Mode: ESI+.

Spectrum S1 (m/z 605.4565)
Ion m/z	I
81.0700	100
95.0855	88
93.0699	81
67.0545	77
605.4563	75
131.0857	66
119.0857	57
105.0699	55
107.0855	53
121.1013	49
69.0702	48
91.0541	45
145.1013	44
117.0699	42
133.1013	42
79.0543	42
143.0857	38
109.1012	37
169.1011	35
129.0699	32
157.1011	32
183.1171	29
Tentative composition C40H61O4+. It comes off at 321 s.
Assigned peaks: 67.0545 C5H7+; 69.0702 C5H9+; 79.0543 C6H7+; 81.0700 C6H9+; 91.0541 C7H7+; 93.0699 C7H9+; 95.0855 C7H11+; 105.0699 C8H9+; 107.0855 C8H11+; 109.1012 C8H13+; 117.0699 C9H9+; 119.0857 C9H11+; 121.1013 C9H13+; 129.0699 C10H9+; 131.0857 C10H11+; 133.1013 C10H13+; 143.0857 C11H11+; 145.1013 C11H13+; 157.1011 C12H13+; 169.1011 C13H13+; 183.1171 C14H15+; 605.4563 precursor

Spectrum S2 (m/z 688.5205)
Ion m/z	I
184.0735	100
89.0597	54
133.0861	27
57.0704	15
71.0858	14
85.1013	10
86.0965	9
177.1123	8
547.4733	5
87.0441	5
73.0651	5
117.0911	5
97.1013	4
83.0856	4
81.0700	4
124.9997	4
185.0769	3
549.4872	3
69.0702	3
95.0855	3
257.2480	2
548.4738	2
By mass alone: 89.0597 C4H9O2+, 87.0441 C4H7O2+, 86.0965 C5H12N+, 85.1013 C6H13+, 71.0858 C5H11+, 57.0704 C4H9+. It comes off at 330 s.

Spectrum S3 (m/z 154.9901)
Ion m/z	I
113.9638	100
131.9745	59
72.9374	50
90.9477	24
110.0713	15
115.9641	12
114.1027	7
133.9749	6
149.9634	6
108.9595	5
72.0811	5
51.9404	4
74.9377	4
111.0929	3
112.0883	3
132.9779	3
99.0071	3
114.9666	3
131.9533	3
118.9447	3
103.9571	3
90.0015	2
Likely inorganic or metal-containing ion. It comes off at 330 s.

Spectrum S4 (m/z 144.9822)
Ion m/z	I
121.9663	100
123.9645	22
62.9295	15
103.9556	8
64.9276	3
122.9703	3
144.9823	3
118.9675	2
Likely inorganic or metal-containing ion. It comes off at 322 s.

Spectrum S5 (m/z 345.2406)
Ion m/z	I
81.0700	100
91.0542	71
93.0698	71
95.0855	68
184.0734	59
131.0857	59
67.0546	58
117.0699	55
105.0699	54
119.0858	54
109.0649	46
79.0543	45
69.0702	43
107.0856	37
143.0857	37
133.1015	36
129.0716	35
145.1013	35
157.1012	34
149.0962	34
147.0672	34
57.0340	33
By mass alone: 157.1012 C12H13+, 145.1013 C11H13+, 143.0857 C11H11+, 133.1015 C10H13+, 131.0857 C10H11+, 119.0858 C9H11+, 117.0699 C9H9+, 107.0856 C8H11+, 105.0699 C8H9+, 95.0855 C7H11+, 93.0698 C7H9+, 91.0542 C7H7+, 81.0700 C6H9+, 79.0543 C6H7+, 69.0702 C5H9+, 67.0546 C5H7+, 57.0340 C3H5O+. It comes off at 324 s.

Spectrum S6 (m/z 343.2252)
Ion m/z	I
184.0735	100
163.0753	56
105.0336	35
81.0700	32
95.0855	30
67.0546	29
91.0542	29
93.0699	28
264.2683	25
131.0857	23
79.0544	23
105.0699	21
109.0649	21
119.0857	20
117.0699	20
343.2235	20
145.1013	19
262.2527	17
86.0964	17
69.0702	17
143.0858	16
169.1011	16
By mass alone: 169.1011 C13H13+, 145.1013 C11H13+, 143.0858 C11H11+, 131.0857 C10H11+, 119.0857 C9H11+, 117.0699 C9H9+, 105.0699 C8H9+, 95.0855 C7H11+, 93.0699 C7H9+, 91.0542 C7H7+, 86.0964 C5H12N+, 81.0700 C6H9+, 79.0544 C6H7+, 69.0702 C5H9+, 67.0546 C5H7+. It comes off at 322 s.

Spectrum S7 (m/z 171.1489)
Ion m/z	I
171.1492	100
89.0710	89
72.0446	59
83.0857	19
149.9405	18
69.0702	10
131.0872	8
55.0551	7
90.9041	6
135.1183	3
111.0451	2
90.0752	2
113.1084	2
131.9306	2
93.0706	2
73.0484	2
Ion C9H19N2O+, likely [M+H]+ of C9H18N2O; structure open. It comes off at 328 s.
Chance of each structure for C9H18N2O [M+H]+: 3-Cyclohexyl-1,1-dimethylurea, CN(C)C(=O)NC1CCCCC1, p=14%; none of these, p=86%
Assigned peaks: 55.0551 C4H7+; 69.0702 C5H9+; 72.0446 C3H6NO+; 83.0857 C6H11+; 89.0710 C3H9N2O+; 171.1492 precursor

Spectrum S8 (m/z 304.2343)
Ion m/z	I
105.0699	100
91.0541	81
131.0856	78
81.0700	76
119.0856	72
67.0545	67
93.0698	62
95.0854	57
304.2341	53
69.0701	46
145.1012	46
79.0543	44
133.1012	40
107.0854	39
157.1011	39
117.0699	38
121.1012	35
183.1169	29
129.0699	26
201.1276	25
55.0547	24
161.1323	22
By mass alone: 121.1012 C9H13+, 107.0854 C8H11+, 95.0854 C7H11+, 93.0698 C7H9+, 91.0541 C7H7+, 81.0700 C6H9+, 79.0543 C6H7+, 69.0701 C5H9+, 67.0545 C5H7+, 55.0547 C4H7+. It comes off at 321 s.

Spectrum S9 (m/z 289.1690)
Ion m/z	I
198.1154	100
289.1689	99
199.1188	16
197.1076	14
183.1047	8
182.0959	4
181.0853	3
[M+H]+ of C20H20N2; best candidate, uncertain: DTPD, Cc1ccccc1Nc1ccc(Nc2ccccc2C)cc1. It comes off at 328 s.
Chance of each structure for C20H20N2 [M+H]+: DTPD, Cc1ccccc1Nc1ccc(Nc2ccccc2C)cc1, p=68%; 1-N,4-N-bis(4-methylphenyl)benzene-1,4-diamine, Cc1ccc(Nc2ccc(Nc3ccc(C)cc3)cc2)cc1, p=8%; 1-N,4-N-bis(3-methylphenyl)benzene-1,4-diamine, Cc1cccc(Nc2ccc(Nc3cccc(C)c3)cc2)c1, p=3%; none of these, p=21%
Assigned peaks: 197.1076 C13H13N2+; 198.1154 C13H14N2+•; 289.1689 precursor

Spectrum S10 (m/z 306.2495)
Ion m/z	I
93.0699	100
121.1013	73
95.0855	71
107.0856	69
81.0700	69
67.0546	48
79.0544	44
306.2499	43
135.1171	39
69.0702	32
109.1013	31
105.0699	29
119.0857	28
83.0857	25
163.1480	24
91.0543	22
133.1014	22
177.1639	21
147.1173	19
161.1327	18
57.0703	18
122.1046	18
By mass alone: 109.1013 C8H13+, 105.0699 C8H9+, 95.0855 C7H11+, 93.0699 C7H9+, 91.0543 C7H7+, 83.0857 C6H11+, 81.0700 C6H9+, 79.0544 C6H7+, 69.0702 C5H9+, 67.0546 C5H7+, 57.0703 C4H9+. It comes off at 324 s.

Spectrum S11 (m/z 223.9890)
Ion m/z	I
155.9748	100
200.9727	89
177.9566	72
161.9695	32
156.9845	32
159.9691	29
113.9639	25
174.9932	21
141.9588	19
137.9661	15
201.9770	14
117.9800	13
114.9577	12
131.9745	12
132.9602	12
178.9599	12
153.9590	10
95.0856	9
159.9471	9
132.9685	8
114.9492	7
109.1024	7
Likely inorganic or metal-containing ion. It comes off at 325 s.

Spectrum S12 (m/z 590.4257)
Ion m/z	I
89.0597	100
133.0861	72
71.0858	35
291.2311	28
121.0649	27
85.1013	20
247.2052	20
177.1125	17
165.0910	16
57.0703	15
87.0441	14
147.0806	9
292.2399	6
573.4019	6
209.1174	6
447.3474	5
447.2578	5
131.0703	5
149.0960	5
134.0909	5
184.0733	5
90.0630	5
Tentatively CCCCCCCCCc1ccc(OCCOCCOCCOCCOCCOCCOCCOCCO)cc1 or a related isomer (C31H56O9, [M+NH4]+). It comes off at 327 s.
Chance of each structure for C31H56O9 [M+NH4]+: CCCCCCCCCc1ccc(OCCOCCOCCOCCOCCOCCOCCOCCO)cc1, p=42%; CCCCCCC(C)(C)c1ccc(OCCOCCOCCOCCOCCOCCOCCOCCO)cc1, p=7%; CCC(C)CCC(CC)c1ccc(OCCOCCOCCOCCOCCOCCOCCOCCO)cc1, p=3%; none of these, p=48%
Assigned peaks: 57.0703 C4H9+; 71.0858 C5H11+; 85.1013 C6H13+; 87.0441 C4H7O2+; 121.0649 C8H9O+; 131.0703 C6H11O3+; 147.0806 C10H11O+; 149.0960 C10H13O+; 165.0910 C10H13O2+; 209.1174 C12H17O3+; 247.2052 C17H27O+; 291.2311 C19H31O2+; 447.2578 C22H39O9+; 447.3474 C28H47O4+; 573.4019 C31H57O9+

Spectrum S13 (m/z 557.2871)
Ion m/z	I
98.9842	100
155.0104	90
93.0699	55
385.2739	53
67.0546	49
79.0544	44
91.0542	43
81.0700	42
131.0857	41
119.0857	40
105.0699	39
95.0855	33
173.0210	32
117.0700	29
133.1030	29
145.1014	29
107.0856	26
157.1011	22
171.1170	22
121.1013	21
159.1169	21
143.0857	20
A weak lead: LPG 22:6, C28H45O9P, [M+H]+. It comes off at 320 s.
Assigned peaks: 67.0546 C5H7+; 79.0544 C6H7+; 81.0700 C6H9+; 91.0542 C7H7+; 93.0699 C7H9+; 95.0855 C7H11+; 98.9842 H4O4P+; 105.0699 C8H9+; 107.0856 C8H11+; 117.0700 C9H9+; 119.0857 C9H11+; 121.1013 C9H13+; 131.0857 C10H11+; 143.0857 C11H11+; 145.1014 C11H13+; 155.0104 C3H8O5P+; 157.1011 C12H13+; 159.1169 C12H15+; 171.1170 C13H15+; 173.0210 C3H10O6P+

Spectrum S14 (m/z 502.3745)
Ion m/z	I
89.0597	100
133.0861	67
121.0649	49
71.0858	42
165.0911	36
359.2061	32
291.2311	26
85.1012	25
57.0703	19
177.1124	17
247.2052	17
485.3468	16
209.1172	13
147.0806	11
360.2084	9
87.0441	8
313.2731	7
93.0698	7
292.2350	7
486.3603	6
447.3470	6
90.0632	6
Tentatively CCCCCCCCCc1ccc(OCCOCCOCCOCCOCCOCCO)cc1 or a related isomer (C27H48O7, [M+NH4]+). It comes off at 328 s.
Chance of each structure for C27H48O7 [M+NH4]+: CCCCCCC(C)(C)c1ccc(OCCOCCOCCOCCOCCOCCO)cc1, p=21%; CCCCCCCCCc1ccc(OCCOCCOCCOCCOCCOCCO)cc1, p=14%; none of these, p=65%
Assigned peaks: 57.0703 C4H9+; 71.0858 C5H11+; 85.1012 C6H13+; 87.0441 C4H7O2+; 93.0698 C7H9+; 121.0649 C8H9O+; 147.0806 C10H11O+; 165.0911 C10H13O2+; 209.1172 C12H17O3+; 247.2052 C17H27O+; 313.2731 C19H37O3+; 359.2061 C18H31O7+; 485.3468 C27H49O7+

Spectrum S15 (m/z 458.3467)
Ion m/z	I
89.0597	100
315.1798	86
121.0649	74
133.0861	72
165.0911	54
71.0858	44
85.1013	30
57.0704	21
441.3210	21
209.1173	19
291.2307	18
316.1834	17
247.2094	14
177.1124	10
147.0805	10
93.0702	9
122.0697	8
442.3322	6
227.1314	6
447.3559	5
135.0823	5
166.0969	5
Tentatively CCCCCCCCCc1ccc(OCCOCCOCCOCCOCCO)cc1 or a related isomer (C25H44O6, [M+NH4]+). Class: Benzene and substituted derivatives. It comes off at 328 s.
Chance of each structure for C25H44O6 [M+NH4]+: CCCCCCC(C)(C)c1ccc(OCCOCCOCCOCCOCCO)cc1, p=28%; CCCCCCCCCc1ccc(OCCOCCOCCOCCOCCO)cc1, p=14%; none of these, p=58%
Assigned peaks: 57.0704 C4H9+; 71.0858 C5H11+; 85.1013 C6H13+; 93.0702 C7H9+; 121.0649 C8H9O+; 147.0805 C10H11O+; 165.0911 C10H13O2+; 209.1173 C12H17O3+; 315.1798 C16H27O6+; 441.3210 C25H45O6+

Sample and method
Organism: Mus musculus
Acquired on: Q-Exactive
Preparation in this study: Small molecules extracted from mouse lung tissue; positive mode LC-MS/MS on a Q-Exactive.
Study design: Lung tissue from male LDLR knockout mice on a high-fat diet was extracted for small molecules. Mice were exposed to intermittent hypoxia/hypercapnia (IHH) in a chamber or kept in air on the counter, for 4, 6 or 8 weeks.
This injection: medium: high-fat diet; genotype: LDLR knockout; material: lung tissue; method: positive mode LC-MS/MS, Q-Exactive
Study: Mouse Lung Tissue Extract
Accession: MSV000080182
